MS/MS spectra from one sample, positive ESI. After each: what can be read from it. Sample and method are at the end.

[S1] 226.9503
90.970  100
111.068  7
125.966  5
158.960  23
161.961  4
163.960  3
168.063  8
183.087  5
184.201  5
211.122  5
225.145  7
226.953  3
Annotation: Likely inorganic or metal-containing ion. Observed at 595 s.

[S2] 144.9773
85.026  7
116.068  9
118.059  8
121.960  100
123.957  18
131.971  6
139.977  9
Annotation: Likely inorganic or metal-containing ion. A better scan would help confirm this. Observed at 496 s.

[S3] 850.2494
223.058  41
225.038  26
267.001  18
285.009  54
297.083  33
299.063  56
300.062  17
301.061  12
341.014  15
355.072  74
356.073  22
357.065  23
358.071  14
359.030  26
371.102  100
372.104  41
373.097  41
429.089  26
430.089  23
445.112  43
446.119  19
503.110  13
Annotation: Likely siloxane background ion. Observed at 532 s.

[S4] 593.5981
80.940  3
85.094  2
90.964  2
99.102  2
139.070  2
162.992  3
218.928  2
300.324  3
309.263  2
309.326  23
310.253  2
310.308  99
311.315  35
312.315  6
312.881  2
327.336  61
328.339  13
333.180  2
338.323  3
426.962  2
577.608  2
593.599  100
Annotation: Likely CCCCCCCCCCCCCCCCCC(=O)NCCNC(=O)CCCCCCCCCCCCCCCCC or a close isomer (C38H76N2O2, [M+H]+). Observed at 584 s.
Chance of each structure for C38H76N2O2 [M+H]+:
  CCCCCCCCCCCCCCCCCC(=O)NCCNC(=O)CCCCCCCCCCCCCCCCC (0.73)
  something else (0.27)

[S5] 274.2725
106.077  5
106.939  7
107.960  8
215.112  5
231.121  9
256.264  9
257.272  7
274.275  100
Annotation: Ion formula probably C16H36NO2+. A better scan would help confirm this. Observed at 536 s.

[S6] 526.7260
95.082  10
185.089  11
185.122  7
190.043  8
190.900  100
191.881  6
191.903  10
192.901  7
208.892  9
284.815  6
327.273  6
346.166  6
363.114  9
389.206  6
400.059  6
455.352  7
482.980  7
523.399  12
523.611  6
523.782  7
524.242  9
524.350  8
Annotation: Likely inorganic or metal-containing ion. A better scan would help confirm this. Observed at 548 s.

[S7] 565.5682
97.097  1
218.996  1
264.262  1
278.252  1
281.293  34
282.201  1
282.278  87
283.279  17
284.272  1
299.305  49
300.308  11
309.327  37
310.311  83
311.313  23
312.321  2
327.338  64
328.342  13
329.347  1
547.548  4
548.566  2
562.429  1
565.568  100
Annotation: Likely N-[2-(hexadecanoylamino)ethyl]octadecanamide, CCCCCCCCCCCCCCCCCC(=O)NCCNC(=O)CCCCCCCCCCCCCCC or a close isomer (C36H72N2O2, [M+H]+). Likely class: Fatty Acyls. Observed at 568 s.
Chance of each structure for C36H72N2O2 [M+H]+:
  N-[2-(hexadecanoylamino)ethyl]octadecanamide, CCCCCCCCCCCCCCCCCC(=O)NCCNC(=O)CCCCCCCCCCCCCCC (0.73)
  something else (0.27)

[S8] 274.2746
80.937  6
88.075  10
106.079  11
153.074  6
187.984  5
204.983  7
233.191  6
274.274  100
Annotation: Ion formula probably C16H36NO2+. Observed at 577 s.

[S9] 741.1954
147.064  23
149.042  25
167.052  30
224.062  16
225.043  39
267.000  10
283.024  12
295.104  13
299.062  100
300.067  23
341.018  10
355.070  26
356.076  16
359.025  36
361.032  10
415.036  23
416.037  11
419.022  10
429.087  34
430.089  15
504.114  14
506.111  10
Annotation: Likely siloxane background ion. A better scan would help confirm this. Observed at 506 s.

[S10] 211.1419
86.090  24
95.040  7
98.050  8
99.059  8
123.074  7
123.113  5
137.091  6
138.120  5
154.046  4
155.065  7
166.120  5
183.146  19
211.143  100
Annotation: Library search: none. No formula scored well. Mass differences fit CO to 183.146, CH3NO to 166.120. Observed at 561 s.

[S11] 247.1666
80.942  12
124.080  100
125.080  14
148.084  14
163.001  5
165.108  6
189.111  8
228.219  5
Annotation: Ion formula probably C12H19N6+. A better scan would help confirm this. Some main peaks are unassigned, so the spectrum may be mixed. Observed at 598 s.

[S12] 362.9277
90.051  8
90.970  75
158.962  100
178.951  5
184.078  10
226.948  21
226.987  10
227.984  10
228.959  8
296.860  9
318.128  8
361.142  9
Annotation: Likely inorganic or metal-containing ion. A better scan would help confirm this. Observed at 598 s.

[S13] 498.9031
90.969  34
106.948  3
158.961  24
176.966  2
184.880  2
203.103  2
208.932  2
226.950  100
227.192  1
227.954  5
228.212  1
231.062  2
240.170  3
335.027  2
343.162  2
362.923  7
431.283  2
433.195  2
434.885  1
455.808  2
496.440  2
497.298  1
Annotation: Likely inorganic or metal-containing ion. Observed at 601 s.

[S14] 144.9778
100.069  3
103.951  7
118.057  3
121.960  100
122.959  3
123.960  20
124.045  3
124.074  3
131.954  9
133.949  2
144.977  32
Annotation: Likely inorganic or metal-containing ion. A better scan would help confirm this. Observed at 535 s.

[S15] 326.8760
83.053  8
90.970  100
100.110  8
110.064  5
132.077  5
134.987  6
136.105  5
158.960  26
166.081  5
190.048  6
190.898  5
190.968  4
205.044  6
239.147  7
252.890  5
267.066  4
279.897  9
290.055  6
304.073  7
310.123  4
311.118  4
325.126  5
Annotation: Reads as salt cluster ion (C2H6O6Cl2Na4K+). A better scan would help confirm this. Observed at 593 s.

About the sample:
Organism listed for the study: Homo sapiens
Acquired on: maXis
Preparation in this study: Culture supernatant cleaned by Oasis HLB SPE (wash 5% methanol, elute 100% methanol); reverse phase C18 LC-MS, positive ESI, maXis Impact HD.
This injection: medium: tryptic soy broth; material: culture supernatant; extract: SPE, 100% methanol elution; strain: Lactobacillus jensenii JV-V16; setting: aerobic; method: C18 reverse phase, positive ESI, maXis Impact HD
Project: HMP cultures full set
Keywords: bacteria, cultures, gut
